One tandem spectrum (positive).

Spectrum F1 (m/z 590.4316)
(59.0490 32.8)[C3H7O+] (71.0855 14.7)[C5H11+] (87.0439 20.9)[C4H7O2+] (89.0597 100.0) (101.0596 15.8)[C5H9O2+]
(101.0967 15.8)[C6H13O+] (103.0753 65.1)[C5H11O2+] (115.0756 13.0)[C6H11O2+] (117.0909 43.1)[C6H13O2+] (133.0860 53.1)
(177.1120 12.7) (247.2059 54.3)[C17H27O+] (291.2319 71.1)[C19H31O2+] (292.2356 16.6)
Tentatively CCCCCCCCCc1ccc(OCCOCCOCCOCCOCCOCCOCCOCCO)cc1 (C31H56O9, [M+NH4]+). It comes off at 42.2 min.
Possible structures for C31H56O9 [M+NH4]+ (probability): CCCCCCCCCc1ccc(OCCOCCOCCOCCOCCOCCOCCOCCO)cc1 (63%) | CCCCCCCCc1ccc(OCCOCCOCCOCCOCCOCCOCCOCCOC)cc1 (5%) | CCCCC(CCCC)c1ccc(OCCOCCOCCOCCOCCOCCOCCOCCO)cc1 (4%) | CCCCCCCCCc1ccccc1OCCOCCOCCOCCOCCOCCOCCOCCO (3%) | none of these (25%)

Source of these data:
Source: Nocardia
MS platform: maXis
Preparation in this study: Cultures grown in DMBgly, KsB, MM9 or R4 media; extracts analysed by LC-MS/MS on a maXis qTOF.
Strain: IFM0406
Medium: MM9
Data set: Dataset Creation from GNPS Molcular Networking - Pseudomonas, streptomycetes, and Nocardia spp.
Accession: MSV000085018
